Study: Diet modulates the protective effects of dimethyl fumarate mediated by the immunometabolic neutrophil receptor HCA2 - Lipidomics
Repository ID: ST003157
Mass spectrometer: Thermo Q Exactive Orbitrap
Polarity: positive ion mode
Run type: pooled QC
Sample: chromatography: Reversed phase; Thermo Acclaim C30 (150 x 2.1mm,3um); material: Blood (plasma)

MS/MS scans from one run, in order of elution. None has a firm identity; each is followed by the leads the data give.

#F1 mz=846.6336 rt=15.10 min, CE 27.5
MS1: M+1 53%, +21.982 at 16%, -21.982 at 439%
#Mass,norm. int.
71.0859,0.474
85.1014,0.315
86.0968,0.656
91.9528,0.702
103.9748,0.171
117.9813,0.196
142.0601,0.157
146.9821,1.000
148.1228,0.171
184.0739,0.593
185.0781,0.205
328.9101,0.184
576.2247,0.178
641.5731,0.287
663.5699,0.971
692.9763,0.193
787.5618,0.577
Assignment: C48H90NNaO7P+; most likely C48H90NO7P as [M+Na]+. No structure assigned.
Assigned peaks: 71.0859 = C5H11+; 85.1014 = C6H13+; 86.0968 = C5H12N+; 146.9821 = C2H5NaO4P+; 787.5618 = C45H81NaO7P+ (loss of C3H9N)

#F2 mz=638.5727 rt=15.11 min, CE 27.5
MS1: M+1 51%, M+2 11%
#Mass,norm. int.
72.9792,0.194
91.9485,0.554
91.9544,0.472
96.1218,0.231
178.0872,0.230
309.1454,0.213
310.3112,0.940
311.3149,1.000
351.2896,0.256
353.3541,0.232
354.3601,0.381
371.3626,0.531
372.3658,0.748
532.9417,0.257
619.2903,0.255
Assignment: Best ion formula, uncertain: C39H76NO5+. This scan alone may not settle the call. Some main peaks are unassigned, so the spectrum may be mixed.

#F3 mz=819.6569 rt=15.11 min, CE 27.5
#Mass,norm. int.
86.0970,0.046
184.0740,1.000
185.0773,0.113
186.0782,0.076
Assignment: C45H92N2O8P+; most likely C45H88NO8P as [M+NH4]+. No structure assigned. The spectrum may be mixed.
Assigned peaks: 86.0970 = C5H12N+; 184.0740 = C5H15NO4P+

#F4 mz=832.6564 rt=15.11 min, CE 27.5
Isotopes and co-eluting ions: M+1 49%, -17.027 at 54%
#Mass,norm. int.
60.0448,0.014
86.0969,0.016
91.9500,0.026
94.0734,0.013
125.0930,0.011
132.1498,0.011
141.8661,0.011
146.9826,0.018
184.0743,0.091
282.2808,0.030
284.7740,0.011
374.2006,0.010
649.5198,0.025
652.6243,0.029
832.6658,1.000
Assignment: Best ion formula, uncertain: C50H91NO6P+. This ion alone may not settle the call.
Assigned peaks: 60.0448 = C2H6NO+; 86.0969 = C5H12N+; 184.0743 = C5H15NO4P+; 282.2808 = C18H36NO+; 374.2006 = C22H31O3P+•; 649.5198 = C39H72NO4P+•; 832.6658 = precursor

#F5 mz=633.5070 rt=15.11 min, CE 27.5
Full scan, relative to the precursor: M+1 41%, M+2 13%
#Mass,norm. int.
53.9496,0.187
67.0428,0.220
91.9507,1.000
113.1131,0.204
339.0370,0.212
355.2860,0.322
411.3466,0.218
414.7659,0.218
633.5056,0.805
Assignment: Ion formula C37H70NaO6+; adduct and structure open. This ion alone may not settle the call. Some main peaks are unassigned, so the spectrum may be mixed.

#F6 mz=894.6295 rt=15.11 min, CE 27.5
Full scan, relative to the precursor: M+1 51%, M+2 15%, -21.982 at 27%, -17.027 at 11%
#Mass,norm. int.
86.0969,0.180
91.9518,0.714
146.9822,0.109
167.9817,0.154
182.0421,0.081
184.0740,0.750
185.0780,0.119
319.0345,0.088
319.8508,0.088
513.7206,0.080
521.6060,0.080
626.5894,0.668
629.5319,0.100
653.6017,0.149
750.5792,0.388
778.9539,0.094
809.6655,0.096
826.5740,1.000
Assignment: Neutral losses: C5H8 to 826.5740. Low-mass fragments fit 86.0969 C5H12N+.

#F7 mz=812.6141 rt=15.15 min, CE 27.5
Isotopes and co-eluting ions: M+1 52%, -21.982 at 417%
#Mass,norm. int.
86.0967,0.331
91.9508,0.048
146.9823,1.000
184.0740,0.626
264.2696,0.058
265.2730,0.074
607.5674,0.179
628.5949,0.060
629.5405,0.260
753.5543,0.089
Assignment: Ion formula C46H87NO8P+; adduct and structure open. This scan alone may not settle the call.
Assigned peaks: 86.0967 = C5H12N+; 184.0740 = C5H15NO4P+; 264.2696 = C18H34N+; 607.5674 = C39H75O4+

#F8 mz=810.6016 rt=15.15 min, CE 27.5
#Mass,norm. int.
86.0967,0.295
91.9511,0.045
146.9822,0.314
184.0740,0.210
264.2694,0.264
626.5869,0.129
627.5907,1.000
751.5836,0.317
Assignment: C46H85NO8P+; most likely C46H84NO8P as [M+H]+. No structure assigned. Class: Glycerophospholipids. The spectrum may be mixed.
Assigned peaks: 86.0967 = C5H12N+; 184.0740 = C5H15NO4P+; 264.2694 = C18H34N+; 627.5907 = C39H79O5+ (loss of C7H6NO3P)
